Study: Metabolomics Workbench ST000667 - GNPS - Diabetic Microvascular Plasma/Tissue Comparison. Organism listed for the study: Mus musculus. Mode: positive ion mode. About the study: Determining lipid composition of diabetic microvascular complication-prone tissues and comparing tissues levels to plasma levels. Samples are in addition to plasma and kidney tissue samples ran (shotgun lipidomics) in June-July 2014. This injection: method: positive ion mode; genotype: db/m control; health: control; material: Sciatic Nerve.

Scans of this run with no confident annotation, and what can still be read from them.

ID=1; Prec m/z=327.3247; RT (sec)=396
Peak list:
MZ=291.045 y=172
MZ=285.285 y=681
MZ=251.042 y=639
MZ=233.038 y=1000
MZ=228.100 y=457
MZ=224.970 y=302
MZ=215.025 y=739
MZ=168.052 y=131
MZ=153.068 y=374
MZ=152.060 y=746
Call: Composition C21H43O2+; not identified further. A better scan would help confirm this. Some main peaks are unassigned, so the spectrum may be mixed.

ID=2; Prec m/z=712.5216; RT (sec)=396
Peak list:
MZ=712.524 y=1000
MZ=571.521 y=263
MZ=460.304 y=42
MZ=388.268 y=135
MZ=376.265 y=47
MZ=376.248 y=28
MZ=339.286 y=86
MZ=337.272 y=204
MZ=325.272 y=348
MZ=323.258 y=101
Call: C40H75NO7P+; most likely C40H74NO7P as [M+H]+. No structure assigned. Class: Glycerophospholipids. A better scan would help confirm this. (p = 0.88).
Peak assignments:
712.524: C40H75NO7P+ (precursor)
571.521: C35H72O3P+
376.265: C26H34NO+
376.248: C22H34NO4+
337.272: C21H37O3+
325.272: C20H37O3+
323.258: C20H35O3+

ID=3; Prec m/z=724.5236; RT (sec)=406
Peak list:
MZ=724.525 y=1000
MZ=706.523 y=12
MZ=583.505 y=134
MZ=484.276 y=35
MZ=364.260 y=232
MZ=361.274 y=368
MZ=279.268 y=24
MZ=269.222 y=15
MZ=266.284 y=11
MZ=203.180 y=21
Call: Tentatively the lipid PE O-36:5 (C41H74NO7P, [M+H]+). (p = 0.59).
Peak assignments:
724.525: C41H75NO7P+ (precursor)
583.505: C39H67O3+
364.260: C18H39NO4P+
361.274: C23H37O3+
279.268: C19H35O+
203.180: C15H23+

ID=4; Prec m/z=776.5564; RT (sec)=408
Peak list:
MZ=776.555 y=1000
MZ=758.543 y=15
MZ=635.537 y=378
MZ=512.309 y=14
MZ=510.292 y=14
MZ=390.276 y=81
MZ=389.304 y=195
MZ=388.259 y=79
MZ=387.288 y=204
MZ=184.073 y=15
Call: Composition C45H79NO7P+; not identified further. Class: Glycerophospholipids. (p = 0.99).
Peak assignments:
776.555: C45H79NO7P+ (precursor)
390.276: C20H41NO4P+
389.304: C25H41O3+
388.259: C20H39NO4P+
387.288: C25H39O3+
184.073: C5H15NO4P+

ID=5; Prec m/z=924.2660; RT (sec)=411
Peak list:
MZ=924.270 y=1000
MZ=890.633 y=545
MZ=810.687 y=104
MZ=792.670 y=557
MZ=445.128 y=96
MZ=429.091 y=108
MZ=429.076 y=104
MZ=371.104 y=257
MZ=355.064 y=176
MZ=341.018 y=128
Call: Reads as siloxane background ion. A better scan would help confirm this. (p = 0.93)

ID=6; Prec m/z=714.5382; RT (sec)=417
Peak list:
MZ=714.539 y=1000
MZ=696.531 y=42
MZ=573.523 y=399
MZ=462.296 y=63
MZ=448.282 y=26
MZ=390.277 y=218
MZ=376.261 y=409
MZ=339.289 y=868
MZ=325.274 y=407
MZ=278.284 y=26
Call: Tentative composition C40H77NO7P+.
Peak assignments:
714.539: C40H77NO7P+ (precursor)
696.531: C40H75NO6P+ loss of H2O
573.523: C38H69O3+
462.296: C23H45NO6P+
376.261: C19H39NO4P+
339.289: C21H39O3+
325.274: C20H37O3+

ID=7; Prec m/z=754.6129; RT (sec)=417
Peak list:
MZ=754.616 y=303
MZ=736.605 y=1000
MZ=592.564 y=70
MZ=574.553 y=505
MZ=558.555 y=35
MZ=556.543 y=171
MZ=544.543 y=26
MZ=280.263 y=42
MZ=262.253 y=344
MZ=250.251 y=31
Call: Tentatively the lipid HexCer 38:2;O2 (C44H83NO8, [M+H]+). (p = 0.65).
Peak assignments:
754.616: C44H84NO8+ (precursor)
736.605: C44H82NO7+ loss of H2O
592.564: C38H74NO3+
574.553: C38H72NO2+
280.263: C18H34NO+
262.253: C18H32N+

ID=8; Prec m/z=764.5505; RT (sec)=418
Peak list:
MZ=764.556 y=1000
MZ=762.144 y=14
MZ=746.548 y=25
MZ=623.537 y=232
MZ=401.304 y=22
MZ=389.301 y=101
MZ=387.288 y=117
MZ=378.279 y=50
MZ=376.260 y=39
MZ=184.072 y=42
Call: Composition C44H79NO7P+; not identified further.

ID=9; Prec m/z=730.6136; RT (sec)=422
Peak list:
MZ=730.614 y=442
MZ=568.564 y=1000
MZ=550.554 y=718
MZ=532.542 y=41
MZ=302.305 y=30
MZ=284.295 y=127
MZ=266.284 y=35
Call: Probably HexCer 36:0;O2, C42H83NO8, as [M+H]+. (p = 0.81).
Peak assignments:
730.614: C42H84NO8+ (precursor)
568.564: C36H74NO3+
550.554: C36H72NO2+
284.295: C18H38NO+

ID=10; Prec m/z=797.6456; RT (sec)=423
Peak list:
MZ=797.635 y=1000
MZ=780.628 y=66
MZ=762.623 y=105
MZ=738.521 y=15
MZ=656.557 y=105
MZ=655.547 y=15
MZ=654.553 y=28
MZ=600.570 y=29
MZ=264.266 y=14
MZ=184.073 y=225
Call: Tentative composition C46H90N2O6P+. (p = 0.90).
Peak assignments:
780.628: C46H87NO6P+ loss of NH3
762.623: C46H85NO5P+ loss of H2O + NH3
655.547: C39H76O5P+
600.570: C40H74NO2+
184.073: C5H15NO4P+

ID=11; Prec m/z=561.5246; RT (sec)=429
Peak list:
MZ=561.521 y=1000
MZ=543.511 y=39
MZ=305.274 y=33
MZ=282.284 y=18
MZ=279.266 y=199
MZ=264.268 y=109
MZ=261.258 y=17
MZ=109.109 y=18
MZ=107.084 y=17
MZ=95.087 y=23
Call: Unknown.

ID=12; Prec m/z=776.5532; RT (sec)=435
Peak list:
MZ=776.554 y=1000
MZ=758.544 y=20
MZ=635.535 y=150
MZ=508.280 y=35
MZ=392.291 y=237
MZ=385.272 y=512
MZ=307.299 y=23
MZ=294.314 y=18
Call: Tentatively the lipid PE O-40:7 (C45H78NO7P, [M+H]+). (p = 0.51).
Peak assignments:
776.554: C45H79NO7P+ (precursor)
508.280: C27H43NO6P+
392.291: C20H43NO4P+
307.299: C21H39O+

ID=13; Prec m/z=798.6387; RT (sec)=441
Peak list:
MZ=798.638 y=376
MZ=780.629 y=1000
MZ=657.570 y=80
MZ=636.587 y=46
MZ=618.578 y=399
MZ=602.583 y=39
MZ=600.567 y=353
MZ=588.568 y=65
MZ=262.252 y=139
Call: Composition C46H88NO9+; not identified further.

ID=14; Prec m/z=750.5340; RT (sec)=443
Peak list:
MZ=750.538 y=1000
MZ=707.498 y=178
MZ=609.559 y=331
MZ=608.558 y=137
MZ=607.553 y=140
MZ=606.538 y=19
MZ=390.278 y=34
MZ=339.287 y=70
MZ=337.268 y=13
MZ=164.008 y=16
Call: Tentatively the lipid PE O-36:3 (C41H78NO7P, [M+Na]+). (p = 0.63).
Peak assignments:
750.538: C41H78NNaO7P+ (precursor)
707.498: C39H73NaO7P+ loss of C2H5N
609.559: C40H74NaO2+
339.287: C19H40NaO3+
164.008: C2H8NNaO4P+

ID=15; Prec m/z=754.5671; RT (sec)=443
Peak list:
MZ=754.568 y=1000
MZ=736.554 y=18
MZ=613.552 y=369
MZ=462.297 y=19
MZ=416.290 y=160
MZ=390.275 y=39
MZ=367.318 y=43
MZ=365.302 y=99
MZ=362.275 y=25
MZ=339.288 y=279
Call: Losses from the precursor: C2H8NO4P to 613.552. Candidate ion formulas, none certain: C41H82NNaO7P+ 0.56. If right, neutral C41H82NO7P, [M+Na]+. Under C41H82NNaO7P+: peaks explained: 613.552 C39H74NaO3+, 416.290 C20H44NNaO4P+, 367.318 C21H44NaO3+, 365.302 C21H42NaO3+. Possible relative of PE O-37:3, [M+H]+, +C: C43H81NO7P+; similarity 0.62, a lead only.

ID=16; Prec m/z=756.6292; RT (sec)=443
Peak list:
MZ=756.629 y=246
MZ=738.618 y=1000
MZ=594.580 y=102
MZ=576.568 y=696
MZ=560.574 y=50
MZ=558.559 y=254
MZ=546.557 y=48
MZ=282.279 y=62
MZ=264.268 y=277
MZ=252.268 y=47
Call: Composition C44H86NO8+; not identified further. (p = 1.00).
Peak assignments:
756.629: C44H86NO8+ (precursor)
594.580: C38H76NO3+
576.568: C42H72+•
560.574: C38H74NO+
558.559: C38H72NO+
282.279: C18H36NO+
264.268: C18H34N+
252.268: C17H34N+

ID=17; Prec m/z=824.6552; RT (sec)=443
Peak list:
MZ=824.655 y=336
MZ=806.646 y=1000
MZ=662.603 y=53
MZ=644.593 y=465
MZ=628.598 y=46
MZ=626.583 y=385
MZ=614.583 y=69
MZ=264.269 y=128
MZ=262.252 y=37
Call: Composition C48H90NO9+; not identified further.

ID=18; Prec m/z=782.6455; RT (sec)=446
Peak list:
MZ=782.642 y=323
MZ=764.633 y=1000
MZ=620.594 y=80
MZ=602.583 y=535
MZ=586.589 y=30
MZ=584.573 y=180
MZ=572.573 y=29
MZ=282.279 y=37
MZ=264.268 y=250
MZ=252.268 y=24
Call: Composition C46H88NO8+; not identified further.

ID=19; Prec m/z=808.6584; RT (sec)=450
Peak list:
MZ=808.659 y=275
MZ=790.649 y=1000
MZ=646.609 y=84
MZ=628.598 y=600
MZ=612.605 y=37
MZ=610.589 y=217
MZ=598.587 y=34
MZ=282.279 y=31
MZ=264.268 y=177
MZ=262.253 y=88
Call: Composition C48H90NO8+; not identified further.

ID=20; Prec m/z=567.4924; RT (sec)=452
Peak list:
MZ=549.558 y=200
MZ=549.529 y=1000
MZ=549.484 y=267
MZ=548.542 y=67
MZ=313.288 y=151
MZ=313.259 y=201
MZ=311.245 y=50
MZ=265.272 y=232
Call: Tentative composition C35H67O5+. Another ion of the same compound would help confirm this. Some main peaks are unassigned, so the spectrum may be mixed.

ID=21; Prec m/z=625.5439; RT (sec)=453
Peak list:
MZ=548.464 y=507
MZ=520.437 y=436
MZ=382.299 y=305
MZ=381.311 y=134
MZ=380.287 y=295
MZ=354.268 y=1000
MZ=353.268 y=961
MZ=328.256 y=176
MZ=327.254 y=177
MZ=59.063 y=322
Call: Tentative composition C37H73N2O5+. Another ion of the same compound would help confirm this.

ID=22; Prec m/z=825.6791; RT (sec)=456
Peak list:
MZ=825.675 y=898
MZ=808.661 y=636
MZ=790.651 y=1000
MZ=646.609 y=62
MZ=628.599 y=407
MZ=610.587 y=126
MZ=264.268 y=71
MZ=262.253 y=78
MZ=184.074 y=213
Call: Losses from the precursor: NH3 to 808.661, H2O + NH3 to 790.651.

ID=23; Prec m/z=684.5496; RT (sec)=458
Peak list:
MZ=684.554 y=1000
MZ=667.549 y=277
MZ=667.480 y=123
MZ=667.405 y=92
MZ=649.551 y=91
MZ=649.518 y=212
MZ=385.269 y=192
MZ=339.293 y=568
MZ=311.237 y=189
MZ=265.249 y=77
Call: Composition C43H74NO5+; not identified further. A better scan would help confirm this. (p = 0.95).
Peak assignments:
684.554: C43H74NO5+ (precursor)
649.518: C43H69O4+ loss of H2O + NH3
339.293: C24H37N+•
311.237: C22H31O+

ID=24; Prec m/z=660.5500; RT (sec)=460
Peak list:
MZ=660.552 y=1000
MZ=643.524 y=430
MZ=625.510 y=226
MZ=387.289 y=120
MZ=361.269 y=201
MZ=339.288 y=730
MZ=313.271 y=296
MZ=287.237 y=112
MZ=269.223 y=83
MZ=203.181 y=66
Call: Composition C41H74NO5+; not identified further.

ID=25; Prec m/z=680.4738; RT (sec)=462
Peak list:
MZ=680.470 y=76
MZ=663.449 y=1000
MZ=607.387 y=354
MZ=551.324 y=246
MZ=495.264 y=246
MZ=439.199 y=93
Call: Tentative composition C42H67NO4P+. A better scan would help confirm this.

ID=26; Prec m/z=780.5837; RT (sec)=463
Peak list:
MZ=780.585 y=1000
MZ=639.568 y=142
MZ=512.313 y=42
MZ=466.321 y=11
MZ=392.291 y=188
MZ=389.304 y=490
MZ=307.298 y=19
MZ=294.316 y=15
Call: Tentatively the lipid PE O-40:5 (C45H82NO7P, [M+H]+). (p = 0.52).
Peak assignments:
780.585: C45H83NO7P+ (precursor)
639.568: C43H75O3+
512.313: C27H47NO6P+
392.291: C20H43NO4P+
389.304: C25H41O3+

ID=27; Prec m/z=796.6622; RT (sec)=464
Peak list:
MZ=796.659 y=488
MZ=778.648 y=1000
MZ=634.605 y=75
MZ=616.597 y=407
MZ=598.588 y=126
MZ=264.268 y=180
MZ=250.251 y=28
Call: Composition C47H90NO8+; not identified further.

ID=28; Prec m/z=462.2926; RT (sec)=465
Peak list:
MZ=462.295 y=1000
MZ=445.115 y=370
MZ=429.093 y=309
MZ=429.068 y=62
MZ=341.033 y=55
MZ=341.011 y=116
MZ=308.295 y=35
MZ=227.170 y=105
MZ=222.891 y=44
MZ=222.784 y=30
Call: Reads as siloxane background ion. A better scan would help confirm this. (p = 0.85)

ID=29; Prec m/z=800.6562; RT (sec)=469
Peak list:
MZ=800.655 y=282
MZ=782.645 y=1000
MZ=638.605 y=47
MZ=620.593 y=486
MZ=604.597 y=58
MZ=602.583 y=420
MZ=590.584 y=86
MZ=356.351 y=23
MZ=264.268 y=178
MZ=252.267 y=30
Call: Composition C46H90NO9+; not identified further. Class: Fatty Acyls. (p = 1.00).
Peak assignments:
800.655: C46H90NO9+ (precursor)
638.605: C40H80NO4+
620.593: C44H76O+•
602.583: C44H74+•
264.268: C18H34N+

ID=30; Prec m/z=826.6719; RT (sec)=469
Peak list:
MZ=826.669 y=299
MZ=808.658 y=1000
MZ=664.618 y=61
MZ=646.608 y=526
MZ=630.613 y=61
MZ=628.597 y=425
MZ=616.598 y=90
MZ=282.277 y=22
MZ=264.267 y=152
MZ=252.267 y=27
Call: Composition C48H92NO9+; not identified further. (p = 1.00).
Peak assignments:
826.669: C48H92NO9+ (precursor)
646.608: C46H78O+•
264.267: C18H34N+

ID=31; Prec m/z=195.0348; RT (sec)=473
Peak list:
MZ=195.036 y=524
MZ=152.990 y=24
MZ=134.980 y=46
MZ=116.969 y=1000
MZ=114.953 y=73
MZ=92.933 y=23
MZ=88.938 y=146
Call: Reads as inorganic or metal-containing ion. (p = 0.80)

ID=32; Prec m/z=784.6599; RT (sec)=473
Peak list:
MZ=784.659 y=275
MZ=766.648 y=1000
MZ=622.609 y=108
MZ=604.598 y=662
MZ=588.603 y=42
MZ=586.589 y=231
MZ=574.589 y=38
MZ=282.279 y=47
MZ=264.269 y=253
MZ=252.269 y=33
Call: Composition C46H90NO8+; not identified further.

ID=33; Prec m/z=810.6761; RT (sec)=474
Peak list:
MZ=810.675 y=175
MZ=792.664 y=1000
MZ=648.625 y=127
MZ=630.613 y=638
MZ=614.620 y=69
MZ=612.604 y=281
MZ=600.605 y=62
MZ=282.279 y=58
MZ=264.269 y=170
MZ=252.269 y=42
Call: Composition C48H92NO8+; not identified further. Class: Sphingolipids. (p = 1.00).
Peak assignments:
810.675: C48H92NO8+ (precursor)
648.625: C42H82NO3+
630.613: C46H78+•
614.620: C42H80NO+
600.605: C41H78NO+
282.279: C18H36NO+
264.269: C18H34N+
252.269: C17H34N+

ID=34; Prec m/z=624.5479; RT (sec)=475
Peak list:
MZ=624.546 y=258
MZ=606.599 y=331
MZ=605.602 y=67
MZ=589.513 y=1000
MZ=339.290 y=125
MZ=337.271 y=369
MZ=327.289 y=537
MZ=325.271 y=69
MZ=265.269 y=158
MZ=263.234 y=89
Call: Composition C38H74NO5+; not identified further. A better scan would help confirm this.
